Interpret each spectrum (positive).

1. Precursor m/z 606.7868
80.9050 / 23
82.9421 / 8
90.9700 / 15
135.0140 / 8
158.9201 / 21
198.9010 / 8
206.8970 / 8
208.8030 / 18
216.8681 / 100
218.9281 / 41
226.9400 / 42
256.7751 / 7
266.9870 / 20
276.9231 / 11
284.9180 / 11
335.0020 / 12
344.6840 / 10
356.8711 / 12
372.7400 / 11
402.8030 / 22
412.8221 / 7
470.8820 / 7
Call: Likely inorganic or metal-containing ion. Eluted at 7.4 min.

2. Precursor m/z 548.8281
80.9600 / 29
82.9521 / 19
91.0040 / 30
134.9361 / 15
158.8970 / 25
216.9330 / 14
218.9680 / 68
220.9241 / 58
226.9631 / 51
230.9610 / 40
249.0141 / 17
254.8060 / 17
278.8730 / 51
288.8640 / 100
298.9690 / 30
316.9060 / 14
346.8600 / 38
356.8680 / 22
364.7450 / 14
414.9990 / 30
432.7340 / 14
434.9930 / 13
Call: Likely inorganic or metal-containing ion. Eluted at 7.4 min.

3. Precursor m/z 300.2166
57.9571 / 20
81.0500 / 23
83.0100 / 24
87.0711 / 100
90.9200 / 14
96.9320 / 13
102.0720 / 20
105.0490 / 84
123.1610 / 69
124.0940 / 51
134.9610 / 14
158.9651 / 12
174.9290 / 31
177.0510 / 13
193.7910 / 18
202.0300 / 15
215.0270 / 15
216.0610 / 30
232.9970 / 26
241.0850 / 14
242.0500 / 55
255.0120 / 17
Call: Ion formula probably C16H30NO4+. A better scan would help confirm this. Much of the strong signal is not assigned to this ion. Eluted at 7.4 min.

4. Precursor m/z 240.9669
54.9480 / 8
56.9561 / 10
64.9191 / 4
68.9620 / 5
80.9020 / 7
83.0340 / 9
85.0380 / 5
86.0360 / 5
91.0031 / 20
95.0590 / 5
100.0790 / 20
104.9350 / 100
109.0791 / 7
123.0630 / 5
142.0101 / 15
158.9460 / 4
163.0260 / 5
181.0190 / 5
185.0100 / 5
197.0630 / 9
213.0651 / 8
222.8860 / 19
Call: Likely salt cluster ion: C4H3O4F3Na3+. A better scan would help confirm this. Eluted at 7.4 min.

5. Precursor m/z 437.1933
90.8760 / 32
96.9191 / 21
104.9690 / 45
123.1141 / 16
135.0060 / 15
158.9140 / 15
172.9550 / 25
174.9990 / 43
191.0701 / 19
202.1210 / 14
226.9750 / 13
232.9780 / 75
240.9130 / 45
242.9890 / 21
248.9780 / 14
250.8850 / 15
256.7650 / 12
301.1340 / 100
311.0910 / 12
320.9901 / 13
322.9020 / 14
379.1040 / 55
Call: Ion formula probably C24H30NaO6+. Eluted at 7.4 min.

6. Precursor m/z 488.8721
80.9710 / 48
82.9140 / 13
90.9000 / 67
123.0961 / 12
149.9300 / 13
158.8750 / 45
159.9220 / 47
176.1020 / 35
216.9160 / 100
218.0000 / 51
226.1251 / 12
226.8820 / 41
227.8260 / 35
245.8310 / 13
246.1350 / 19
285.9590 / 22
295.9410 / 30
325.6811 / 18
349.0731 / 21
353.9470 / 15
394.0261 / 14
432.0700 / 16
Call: Likely inorganic or metal-containing ion. Eluted at 7.4 min.

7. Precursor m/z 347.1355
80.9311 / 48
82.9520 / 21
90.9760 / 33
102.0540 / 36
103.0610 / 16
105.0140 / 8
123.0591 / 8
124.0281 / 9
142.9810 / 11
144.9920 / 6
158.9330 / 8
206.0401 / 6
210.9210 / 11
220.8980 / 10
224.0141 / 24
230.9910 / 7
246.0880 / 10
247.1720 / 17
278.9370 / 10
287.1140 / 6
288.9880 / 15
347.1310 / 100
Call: Losses from the precursor: C2H4O2 to 287.1140. No formula scored well. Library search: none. Eluted at 7.4 min.

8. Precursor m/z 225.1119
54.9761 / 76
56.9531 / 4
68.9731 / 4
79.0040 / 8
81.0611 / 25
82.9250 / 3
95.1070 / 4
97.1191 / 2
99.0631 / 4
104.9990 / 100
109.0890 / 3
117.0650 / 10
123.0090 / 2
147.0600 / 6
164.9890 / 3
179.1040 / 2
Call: Ion formula C12H17O4+; adduct and structure open. A better scan would help confirm this. Much of the strong signal is not assigned to this ion. Eluted at 7.4 min.

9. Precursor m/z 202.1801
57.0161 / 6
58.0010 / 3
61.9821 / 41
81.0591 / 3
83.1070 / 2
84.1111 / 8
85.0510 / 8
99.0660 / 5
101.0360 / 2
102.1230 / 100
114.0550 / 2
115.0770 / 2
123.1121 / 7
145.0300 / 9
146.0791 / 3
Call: Ion formula probably C11H24NO2+. Much of the strong signal is not assigned to this ion. Eluted at 7.4 min.

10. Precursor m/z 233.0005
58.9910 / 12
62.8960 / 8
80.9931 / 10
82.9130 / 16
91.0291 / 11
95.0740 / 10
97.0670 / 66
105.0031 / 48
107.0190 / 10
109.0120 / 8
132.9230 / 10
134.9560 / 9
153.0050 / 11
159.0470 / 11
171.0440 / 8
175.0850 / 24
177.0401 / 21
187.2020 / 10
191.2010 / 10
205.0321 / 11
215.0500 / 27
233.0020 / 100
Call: No formula scored well. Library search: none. Eluted at 7.4 min.

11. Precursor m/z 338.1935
81.0031 / 10
84.0380 / 8
101.0800 / 13
102.0690 / 11
128.1241 / 3
134.0140 / 9
143.0010 / 12
145.0070 / 9
155.0241 / 3
161.9920 / 5
176.0930 / 6
184.1691 / 100 <C11H22NO+>
193.1121 / 4
202.0930 / 14
209.9980 / 9
215.0560 / 3
219.8980 / 3
226.0030 / 3
243.0210 / 3
278.1420 / 3
302.1330 / 3
320.0641 / 4
Call: Tentatively COC(=O)CCC(=O)OCCN1C(C)(C)CC(O)CC1(C)C (C16H29NO5, [M+Na]+). Another ion of the same compound would help confirm this. Eluted at 7.3 min.

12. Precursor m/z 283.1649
54.9580 / 11
88.1060 / 38
142.0260 / 100 <C6H6O4+•>
Call: Ion formula probably C14H23N2O4+. A better scan would help confirm this. Eluted at 7.3 min.
Structure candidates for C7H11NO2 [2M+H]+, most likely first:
  1-morpholin-4-ylprop-2-en-1-one, C=CC(=O)N1CCOCC1: 0.24
  not listed: 0.76

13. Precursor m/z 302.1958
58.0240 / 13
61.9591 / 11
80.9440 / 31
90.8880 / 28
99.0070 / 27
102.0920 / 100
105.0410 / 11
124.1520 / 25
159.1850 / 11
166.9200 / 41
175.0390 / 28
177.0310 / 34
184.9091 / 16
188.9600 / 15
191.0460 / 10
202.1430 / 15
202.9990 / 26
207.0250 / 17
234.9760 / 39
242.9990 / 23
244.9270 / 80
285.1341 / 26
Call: Ion formula probably C15H28NO5+. A better scan would help confirm this. Much of the strong signal is not assigned to this ion. Eluted at 7.3 min.

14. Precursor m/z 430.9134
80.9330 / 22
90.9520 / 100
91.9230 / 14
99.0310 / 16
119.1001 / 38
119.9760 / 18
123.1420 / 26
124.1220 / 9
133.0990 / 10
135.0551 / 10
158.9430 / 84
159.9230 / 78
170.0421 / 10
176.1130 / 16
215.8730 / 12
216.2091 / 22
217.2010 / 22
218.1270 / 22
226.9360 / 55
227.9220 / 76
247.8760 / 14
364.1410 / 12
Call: Likely salt cluster ion: C6H6O12Na7+. A better scan would help confirm this. Eluted at 7.3 min.

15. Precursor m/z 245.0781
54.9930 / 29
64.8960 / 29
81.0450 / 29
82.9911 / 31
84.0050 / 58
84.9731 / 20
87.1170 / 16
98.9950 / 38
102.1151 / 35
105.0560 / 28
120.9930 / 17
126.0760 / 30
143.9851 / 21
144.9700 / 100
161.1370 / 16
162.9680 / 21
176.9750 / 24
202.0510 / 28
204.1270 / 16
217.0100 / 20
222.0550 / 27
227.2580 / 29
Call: No formula scored well. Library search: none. Eluted at 7.4 min.

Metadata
Source: Homo sapiens
MS platform: Orbitrap Eclipse
Sample: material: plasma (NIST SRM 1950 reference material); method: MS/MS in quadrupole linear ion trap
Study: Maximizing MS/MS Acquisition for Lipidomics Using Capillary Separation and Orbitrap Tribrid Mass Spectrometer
